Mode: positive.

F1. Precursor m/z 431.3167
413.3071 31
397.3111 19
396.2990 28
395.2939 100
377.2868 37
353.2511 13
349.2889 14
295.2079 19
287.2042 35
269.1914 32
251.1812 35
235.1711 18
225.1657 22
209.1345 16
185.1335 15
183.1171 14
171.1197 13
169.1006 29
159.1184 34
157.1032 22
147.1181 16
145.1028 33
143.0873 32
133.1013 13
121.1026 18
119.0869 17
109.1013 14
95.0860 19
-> Ion formula C27H43O4+; adduct and structure open. Likely class: Steroids and steroid derivatives. Confidence 1.00. Eluted at 5.8 min.
Ranked candidates: CC(CCCC(C)C1CCC2C3C(O)CC4CC(O)C(O)CC4(C)C3CC(O)C12C)C(=O)O as [M+H-2H2O]+: 0.13; CC1=C(CCC(C)CO)OC2CC3C4CCC5CC(O)CCC5(C)C4CC(=O)C3(C)C12 as [M+H]+: 0.05; none of these: 0.82
Peak assignments: 413.3071 C27H41O3+ (loss of H2O); 377.2868 C27H37O+ (loss of 3 H2O); 353.2511 C24H33O2+ (loss of C3H10O2); 287.2042 C19H27O2+; 269.1914 C19H25O+; 235.1711 C15H23O2+; 225.1657 C17H21+; 209.1345 C16H17+; 185.1335 C14H17+; 183.1171 C14H15+; 159.1184 C12H15+; 157.1032 C12H13+; 147.1181 C11H15+; 145.1028 C11H13+; 143.0873 C11H11+; 133.1013 C10H13+; 121.1026 C9H13+; 119.0869 C9H11+; 109.1013 C8H13+; 95.0860 C7H11+

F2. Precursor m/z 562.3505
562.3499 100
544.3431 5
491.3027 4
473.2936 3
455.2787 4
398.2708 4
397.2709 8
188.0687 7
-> Ion formula C33H49NNaO5+; adduct and structure open. Likely class: Steroids and steroid derivatives. Confidence 0.99. Eluted at 6.4 min.
Peak assignments: 562.3499 C33H49NNaO5+ (precursor); 544.3431 C33H47NNaO4+ (loss of H2O); 491.3027 C29H42NNaO4+•; 455.2787 C26H40NaO5+; 188.0687 C9H11NNaO2+

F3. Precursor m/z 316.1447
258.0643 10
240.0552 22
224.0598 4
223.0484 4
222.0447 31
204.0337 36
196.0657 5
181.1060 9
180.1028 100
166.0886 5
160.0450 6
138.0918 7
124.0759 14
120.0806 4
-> Likely calcium adduct ion: CaC13H26NO5+. Confidence 0.51. Eluted at 5.5 min.

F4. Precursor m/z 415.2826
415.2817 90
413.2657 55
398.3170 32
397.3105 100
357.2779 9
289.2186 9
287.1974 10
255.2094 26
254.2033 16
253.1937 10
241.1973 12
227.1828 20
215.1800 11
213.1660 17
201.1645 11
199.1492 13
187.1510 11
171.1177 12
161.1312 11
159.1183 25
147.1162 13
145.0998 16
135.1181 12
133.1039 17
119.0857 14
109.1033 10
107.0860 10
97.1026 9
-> Ion formula C24H40NaO4+; adduct and structure open. Eluted at 6.1 min.

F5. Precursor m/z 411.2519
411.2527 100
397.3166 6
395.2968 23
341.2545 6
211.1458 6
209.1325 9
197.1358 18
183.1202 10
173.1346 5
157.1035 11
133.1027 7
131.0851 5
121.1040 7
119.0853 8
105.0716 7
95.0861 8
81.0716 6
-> Ion formula C24H36NaO4+; adduct and structure open. This scan alone may not settle the call. Eluted at 5.8 min.

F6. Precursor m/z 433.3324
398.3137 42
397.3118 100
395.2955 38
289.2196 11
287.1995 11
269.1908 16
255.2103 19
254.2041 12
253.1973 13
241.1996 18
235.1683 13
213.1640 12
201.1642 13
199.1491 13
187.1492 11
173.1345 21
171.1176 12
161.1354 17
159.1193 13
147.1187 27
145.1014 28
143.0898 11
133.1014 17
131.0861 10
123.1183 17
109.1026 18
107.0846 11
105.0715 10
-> Likely trihydroxycholestanoic acid, CC(CCCC(C)C1CCC2C3C(O)CC4CC(O)CCC4(C)C3CC(O)C12C)C(=O)O or a close isomer (C27H46O5, [M+H-H2O]+). Likely class: Steroids and steroid derivatives. Confidence 0.81. Eluted at 5.8 min.
Ranked candidates: trihydroxycholestanoic acid, CC(CCCC(C)C1CCC2C3C(O)CC4CC(O)CCC4(C)C3CC(O)C12C)C(=O)O as [M+H-H2O]+: 0.13; 3beta,7alpha-Dihydroxy-5-cholestenoate, CC(CCCC(C)C1CCC2C3C(O)C=C4CC(O)CCC4(C)C3CCC12C)C(=O)O as [M+H]+: 0.04; 3beta,4beta-dihydroxycholest-5-en-26-oate, CC(CCCC(C)C1CCC2C3CC=C4C(O)C(O)CCC4(C)C3CCC12C)C(=O)O as [M+H]+: 0.04; none of these: 0.79
Peak assignments: 397.3118 C27H41O2+ (loss of 2 H2O); 289.2196 C19H29O2+; 254.2041 C19H26+•; 213.1640 C16H21+; 201.1642 C15H21+; 199.1491 C15H19+; 187.1492 C14H19+; 173.1345 C13H17+; 171.1176 C13H15+; 147.1187 C11H15+; 145.1014 C11H13+; 133.1014 C10H13+; 131.0861 C10H11+; 123.1183 C9H15+; 109.1026 C8H13+; 105.0715 C8H9+

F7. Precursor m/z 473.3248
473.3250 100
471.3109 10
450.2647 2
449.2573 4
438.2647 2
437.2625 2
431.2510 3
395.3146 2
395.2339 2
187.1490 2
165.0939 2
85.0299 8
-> Best ion formula, uncertain: C27H46NaO5+. Eluted at 6.1 min.

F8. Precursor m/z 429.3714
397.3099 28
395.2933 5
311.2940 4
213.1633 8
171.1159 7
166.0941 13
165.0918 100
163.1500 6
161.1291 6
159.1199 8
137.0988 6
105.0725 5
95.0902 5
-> Ion C29H49O2+, likely [M+H]+ of C29H48O2; structure open. Likely class: Prenol lipids. This scan alone may not settle the call. Confidence 0.76. Eluted at 6.2 min.
Ranked candidates for C29H48O2 [M+H]+: Cc1c(C)c2c(c(C)c1O)CCC(C)(C=CCC(C)CCCC(C)CCCC(C)C)O2: 0.15; Cc1c(C)c2c(c(C)c1O)CCC(C)(CCCC(C)CCCC(C)CCC1CC1C)O2: 0.04; C=C(C)C(CCC(C)CCCC(C)C)CCC1(C)CCc2c(C)c(O)c(C)c(C)c2O1: 0.04; CCCCCCCCCCCCCC=CCC1(C)CCc2c(C)c(O)c(C)c(C)c2O1: 0.03; none of these: 0.74
Peak assignments: 165.0918 C10H13O2+; 163.1500 C12H19+

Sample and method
Organism or sample type: Acinonyx jubatus
Instrument: maXis
Treatment: pre-transition diet
Material: feces
Health: healthy
Title: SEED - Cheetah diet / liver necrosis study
Keywords: cheetah, liver, diet, food, fecal
MassIVE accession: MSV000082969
